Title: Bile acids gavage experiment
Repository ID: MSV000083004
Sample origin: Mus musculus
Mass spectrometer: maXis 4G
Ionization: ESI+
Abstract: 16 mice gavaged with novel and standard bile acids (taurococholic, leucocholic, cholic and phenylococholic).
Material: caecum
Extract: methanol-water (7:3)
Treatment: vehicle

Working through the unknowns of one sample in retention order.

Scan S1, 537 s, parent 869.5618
112.999	48.1
113.061	7.1 <C6H9O2+>
123.118	21.4
133.089	17.2
135.120	6.8
143.094	7.5
169.024	100.0 <C6H5N2O4+>
170.028	6.9
185.022	9.4 <C4H10O6P+>
187.037	70.2 <C4H12O6P+>
200.160	6.8
209.079	6.8
279.194	8.3
431.254	11.0
435.289	16.5
437.294	10.5
804.557	9.1
867.594	8.3
ID: Tentative composition C46H82N2O11P+. Another ion of the same compound would help confirm this.

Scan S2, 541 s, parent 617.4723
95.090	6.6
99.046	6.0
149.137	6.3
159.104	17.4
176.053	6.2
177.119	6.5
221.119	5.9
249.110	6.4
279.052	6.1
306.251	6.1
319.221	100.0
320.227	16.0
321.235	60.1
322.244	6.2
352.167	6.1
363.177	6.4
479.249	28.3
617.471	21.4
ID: Tentative composition C36H66NaO6+. This scan alone may not settle the call. Some main peaks are unassigned, so the spectrum may be mixed.

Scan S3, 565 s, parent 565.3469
103.079	5.4
109.094	5.4
145.086	100.0 <C7H13O3+>
146.088	14.7
155.006	6.0
203.104	5.4
211.032	11.9
223.126	6.0
235.134	5.6 <C14H19O3+>
271.111	6.9
283.270	5.3
307.108	7.3 <C16H20O4P+>
325.128	7.8
419.231	5.9
419.325	5.6
490.275	5.4
509.282	27.6
563.448	5.2
ID: Tentative composition C28H54O9P+. Likely class: Glycerophospholipids.

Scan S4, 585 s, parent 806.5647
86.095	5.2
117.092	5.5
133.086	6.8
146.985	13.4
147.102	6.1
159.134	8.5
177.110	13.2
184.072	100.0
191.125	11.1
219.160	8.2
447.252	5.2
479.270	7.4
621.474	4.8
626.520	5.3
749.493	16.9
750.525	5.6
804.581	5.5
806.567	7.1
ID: The ion is C46H81NO8P+.

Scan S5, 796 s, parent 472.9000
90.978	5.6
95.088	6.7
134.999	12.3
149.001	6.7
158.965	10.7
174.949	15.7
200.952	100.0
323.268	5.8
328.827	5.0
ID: Likely inorganic or metal-containing ion.

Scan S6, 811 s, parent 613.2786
126.023	18.0 <C2H8NO3S+>
175.150	6.2
208.063	13.7 <C7H14NO4S+>
209.131	6.9 <C8H21N2O2S+>
213.155	7.3
215.180	5.9 <C16H23+>
227.140	7.9 <C11H19N2O3+>
317.233	7.9
319.245	17.6 <C21H35S+>
335.215	6.4 <C19H31N2OS+>
335.239	6.3 <C21H35OS+>
337.249	45.2 <C19H33N2O3+>
338.251	13.7
460.244	6.9
462.266	100.0
463.267	23.6
478.268	21.8
480.275	25.0
ID: [M+NH4]+ of C26H45NO10S2; a weak lead is 3-Sulfocholyltaurine, CC(CCC(=O)NCCS(=O)(=O)O)C1CCC2C3C(O)CC4CC(OS(=O)(=O)O)CCC4(C)C3CC(O)C12C or something close to it. Likely class: Steroids and steroid derivatives.
Possible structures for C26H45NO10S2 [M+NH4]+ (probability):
- 0.14 3-Sulfocholyltaurine, CC(CCC(=O)NCCS(=O)(=O)O)C1CCC2C3C(O)CC4CC(OS(=O)(=O)O)CCC4(C)C3CC(O)C12C
- 0.14 CC(CCC(=O)NCCS(=O)(=O)O)C1CCC2C3C(OS(=O)(=O)O)CC4CC(O)CCC4(C)C3CC(O)C12C
- 0.03 CC(CCC(=O)NCCS(=O)(=O)O)C1CCC2C3C(O)CC4CC(O)CCC4(C)C3CC(OS(=O)(=O)O)C12C (in silico)
- 0.69 other
